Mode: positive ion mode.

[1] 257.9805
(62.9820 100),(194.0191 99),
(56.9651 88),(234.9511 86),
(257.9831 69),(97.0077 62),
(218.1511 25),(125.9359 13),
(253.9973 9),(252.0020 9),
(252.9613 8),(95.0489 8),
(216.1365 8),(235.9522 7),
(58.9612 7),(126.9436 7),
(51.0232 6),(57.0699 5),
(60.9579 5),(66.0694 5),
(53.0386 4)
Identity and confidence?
By mass alone: 57.0699 C4H9+, 51.0232 C4H3+. Formula: undetermined. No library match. Retention 293 s.

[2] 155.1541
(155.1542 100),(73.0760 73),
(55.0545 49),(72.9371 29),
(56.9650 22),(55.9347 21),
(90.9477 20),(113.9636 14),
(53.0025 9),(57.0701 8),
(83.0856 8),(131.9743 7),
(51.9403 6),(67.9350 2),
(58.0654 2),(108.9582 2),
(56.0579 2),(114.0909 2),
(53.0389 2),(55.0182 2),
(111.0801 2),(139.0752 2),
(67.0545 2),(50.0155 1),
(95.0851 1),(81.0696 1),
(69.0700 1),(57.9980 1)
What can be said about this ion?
Tentative composition C9H19N2+. The call may need more than this one scan. Retention 293 s.
Fragment ions: m/z 55.0545 C4H7+; m/z 57.0701 C4H9+; m/z 73.0760 C3H9N2+; m/z 83.0856 C6H11+; m/z 155.1542 C9H19N2+ (precursor)

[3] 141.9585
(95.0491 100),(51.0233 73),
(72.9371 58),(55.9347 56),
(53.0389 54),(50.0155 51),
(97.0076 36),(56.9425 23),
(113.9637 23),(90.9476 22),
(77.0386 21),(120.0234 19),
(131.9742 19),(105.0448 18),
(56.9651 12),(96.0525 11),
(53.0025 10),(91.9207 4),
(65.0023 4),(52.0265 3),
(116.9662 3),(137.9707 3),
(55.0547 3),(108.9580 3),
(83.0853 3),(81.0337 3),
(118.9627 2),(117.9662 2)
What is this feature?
Reads as iron adduct ion (FeC3H4NO2+). Retention 301 s.

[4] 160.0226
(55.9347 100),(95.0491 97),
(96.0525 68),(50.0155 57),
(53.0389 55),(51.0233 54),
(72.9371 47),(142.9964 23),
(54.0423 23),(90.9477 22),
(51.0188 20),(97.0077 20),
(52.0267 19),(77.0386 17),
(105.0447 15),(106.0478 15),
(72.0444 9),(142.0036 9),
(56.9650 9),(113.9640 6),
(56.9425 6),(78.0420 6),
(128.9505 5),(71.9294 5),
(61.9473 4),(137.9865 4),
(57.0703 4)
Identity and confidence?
Losses from the precursor: NH3 to 142.9964. By mass alone: 105.0447 C6H5N2+, 72.0444 C3H6NO+. Formula: undetermined. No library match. Retention 299 s.

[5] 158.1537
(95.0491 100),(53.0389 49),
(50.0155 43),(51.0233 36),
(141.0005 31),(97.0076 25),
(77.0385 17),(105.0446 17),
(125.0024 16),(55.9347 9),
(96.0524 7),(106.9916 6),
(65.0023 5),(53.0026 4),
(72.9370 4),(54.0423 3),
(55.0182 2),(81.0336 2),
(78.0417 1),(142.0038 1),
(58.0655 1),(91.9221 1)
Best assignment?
Tentative composition C9H20NO+. The call may need more than this one scan. Much of the strong signal is not assigned to this ion. Retention 294 s.

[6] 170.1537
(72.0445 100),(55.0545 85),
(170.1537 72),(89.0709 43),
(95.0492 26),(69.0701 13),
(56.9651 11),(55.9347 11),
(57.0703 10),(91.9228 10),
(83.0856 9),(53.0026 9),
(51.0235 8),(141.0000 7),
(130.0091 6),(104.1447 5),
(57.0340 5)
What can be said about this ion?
C10H20NO+; most likely C10H19NO as [M+H]+. No structure assigned. Retention 293 s.
Fragment ions: m/z 51.0235 C4H3+; m/z 53.0026 C3HO+; m/z 55.0545 C4H7+; m/z 57.0340 C3H5O+; m/z 57.0703 C4H9+; m/z 69.0701 C5H9+; m/z 72.0445 C3H6NO+; m/z 83.0856 C6H11+; m/z 170.1537 C10H20NO+ (precursor)

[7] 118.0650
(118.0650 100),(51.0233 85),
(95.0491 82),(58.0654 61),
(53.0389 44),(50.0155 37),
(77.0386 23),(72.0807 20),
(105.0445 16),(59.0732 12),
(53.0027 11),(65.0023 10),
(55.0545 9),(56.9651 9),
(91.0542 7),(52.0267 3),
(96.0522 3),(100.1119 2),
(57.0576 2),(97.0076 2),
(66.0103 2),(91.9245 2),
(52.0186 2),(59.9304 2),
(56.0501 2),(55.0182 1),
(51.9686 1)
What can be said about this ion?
Composition C8H8N+; not identified further. Retention 295 s.

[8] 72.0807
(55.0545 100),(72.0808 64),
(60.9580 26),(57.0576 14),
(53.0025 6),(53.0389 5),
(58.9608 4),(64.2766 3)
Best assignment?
Composition C4H10N+; not identified further. Retention 301 s.
Fragment ions: m/z 55.0545 C4H7+; m/z 72.0808 C4H10N+ (precursor)

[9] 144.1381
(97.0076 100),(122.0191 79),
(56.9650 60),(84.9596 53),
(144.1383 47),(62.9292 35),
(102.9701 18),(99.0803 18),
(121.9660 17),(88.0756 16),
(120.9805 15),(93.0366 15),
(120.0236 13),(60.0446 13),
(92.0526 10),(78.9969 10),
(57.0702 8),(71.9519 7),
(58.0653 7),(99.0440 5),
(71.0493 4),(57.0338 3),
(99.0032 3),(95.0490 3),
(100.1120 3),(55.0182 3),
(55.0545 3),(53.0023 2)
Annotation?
Composition C8H18NO+; not identified further. This scan alone may not settle the call. Much of the strong signal is not assigned to this ion. Retention 299 s.

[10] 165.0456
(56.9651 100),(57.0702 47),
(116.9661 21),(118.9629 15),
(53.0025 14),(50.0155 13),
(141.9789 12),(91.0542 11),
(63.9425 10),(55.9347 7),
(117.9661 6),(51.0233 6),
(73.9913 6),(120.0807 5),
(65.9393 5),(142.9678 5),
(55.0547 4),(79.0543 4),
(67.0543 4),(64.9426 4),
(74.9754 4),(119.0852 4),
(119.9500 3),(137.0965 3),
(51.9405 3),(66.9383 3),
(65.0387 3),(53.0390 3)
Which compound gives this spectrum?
By mass alone: 91.0542 C7H7+, 51.0233 C4H3+. Formula: undetermined. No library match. Retention 301 s.

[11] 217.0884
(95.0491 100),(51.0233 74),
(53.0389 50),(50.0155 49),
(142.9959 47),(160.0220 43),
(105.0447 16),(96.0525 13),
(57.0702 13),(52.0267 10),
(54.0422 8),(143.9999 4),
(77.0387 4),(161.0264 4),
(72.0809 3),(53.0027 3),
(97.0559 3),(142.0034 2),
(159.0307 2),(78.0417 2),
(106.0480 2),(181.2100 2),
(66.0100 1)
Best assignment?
By mass alone: 95.0491 C6H7O+, 57.0702 C4H9+, 53.0389 C4H5+, 51.0233 C4H3+. Formula candidates: C10H17O3S+ (score 0.15, explains 53%). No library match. Retention 296 s.

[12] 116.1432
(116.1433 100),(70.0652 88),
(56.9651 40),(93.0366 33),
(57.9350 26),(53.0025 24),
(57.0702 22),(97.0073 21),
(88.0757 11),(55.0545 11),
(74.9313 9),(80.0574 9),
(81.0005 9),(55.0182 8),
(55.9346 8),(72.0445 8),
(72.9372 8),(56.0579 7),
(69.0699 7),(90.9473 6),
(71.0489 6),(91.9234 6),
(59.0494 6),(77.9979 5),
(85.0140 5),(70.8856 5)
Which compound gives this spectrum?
Losses from the precursor: C3H9N to 57.0702. By mass alone: 57.0702 C4H9+. Formula: undetermined. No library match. Retention 296 s.

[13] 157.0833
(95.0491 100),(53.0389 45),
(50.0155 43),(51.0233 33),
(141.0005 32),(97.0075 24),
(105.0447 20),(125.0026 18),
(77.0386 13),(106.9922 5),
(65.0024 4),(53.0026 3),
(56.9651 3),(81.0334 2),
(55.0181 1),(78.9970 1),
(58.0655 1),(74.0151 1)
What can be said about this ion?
Tentative composition C6H14NaO3+. The call may need more than this one scan. Retention 293 s.

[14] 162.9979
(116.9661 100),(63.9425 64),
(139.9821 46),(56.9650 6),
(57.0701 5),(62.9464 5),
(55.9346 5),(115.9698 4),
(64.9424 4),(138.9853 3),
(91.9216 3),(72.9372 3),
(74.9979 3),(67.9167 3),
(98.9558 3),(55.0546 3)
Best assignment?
Reads as inorganic or metal-containing ion. Retention 300 s.

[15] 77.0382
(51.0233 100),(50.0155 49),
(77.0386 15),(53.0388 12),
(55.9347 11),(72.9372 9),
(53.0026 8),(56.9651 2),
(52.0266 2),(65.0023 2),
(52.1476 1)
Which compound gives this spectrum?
Tentative composition C6H5+. Possibly formed in the source. Retention 293 s.
Fragment ions: m/z 50.0155 C4H2+•; m/z 51.0233 C4H3+; m/z 77.0386 C6H5+ (precursor)

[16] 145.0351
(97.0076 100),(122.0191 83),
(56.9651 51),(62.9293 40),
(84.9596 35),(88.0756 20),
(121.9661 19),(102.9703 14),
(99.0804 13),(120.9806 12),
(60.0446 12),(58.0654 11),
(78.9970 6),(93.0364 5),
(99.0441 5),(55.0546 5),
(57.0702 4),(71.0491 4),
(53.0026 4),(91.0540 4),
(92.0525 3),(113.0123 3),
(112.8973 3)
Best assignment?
By mass alone: 99.0441 C5H7O2+. Formula: undetermined. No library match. Retention 298 s.

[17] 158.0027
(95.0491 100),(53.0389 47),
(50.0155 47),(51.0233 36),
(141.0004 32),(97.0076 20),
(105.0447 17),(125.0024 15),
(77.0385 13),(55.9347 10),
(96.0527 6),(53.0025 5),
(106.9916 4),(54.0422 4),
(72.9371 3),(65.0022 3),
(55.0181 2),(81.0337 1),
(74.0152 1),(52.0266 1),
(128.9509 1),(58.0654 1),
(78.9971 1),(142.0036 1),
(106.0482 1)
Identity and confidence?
Formula: undetermined. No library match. Retention 300 s.

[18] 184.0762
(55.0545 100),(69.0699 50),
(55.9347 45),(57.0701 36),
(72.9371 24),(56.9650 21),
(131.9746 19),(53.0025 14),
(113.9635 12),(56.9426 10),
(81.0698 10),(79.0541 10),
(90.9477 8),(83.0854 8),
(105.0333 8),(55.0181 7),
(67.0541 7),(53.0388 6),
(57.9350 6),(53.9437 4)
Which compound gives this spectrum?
Formula: undetermined. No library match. Retention 302 s.

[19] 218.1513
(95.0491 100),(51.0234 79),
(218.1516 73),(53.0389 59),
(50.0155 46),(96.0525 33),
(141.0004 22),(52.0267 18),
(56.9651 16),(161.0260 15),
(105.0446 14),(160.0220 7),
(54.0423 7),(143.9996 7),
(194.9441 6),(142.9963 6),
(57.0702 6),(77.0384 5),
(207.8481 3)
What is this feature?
C12H21NNaO+; most likely C12H21NO as [M+Na]+. No structure assigned. Another ion of the same compound would help confirm this. Retention 295 s.
Fragment ions: m/z 50.0155 C4H2+•; m/z 51.0234 C4H3+; m/z 53.0389 C4H5+; m/z 57.0702 C4H9+; m/z 77.0384 C6H5+; m/z 95.0491 C6H7O+; m/z 218.1516 C12H21NNaO+ (precursor)

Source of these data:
Species: Homo sapiens
Mass spectrometer: Q Exactive
Study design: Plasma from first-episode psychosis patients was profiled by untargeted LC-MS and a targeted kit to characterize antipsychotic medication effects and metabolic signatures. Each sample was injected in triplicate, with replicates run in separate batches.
Material: plasma
Clinical group: first episode psychosis
Project: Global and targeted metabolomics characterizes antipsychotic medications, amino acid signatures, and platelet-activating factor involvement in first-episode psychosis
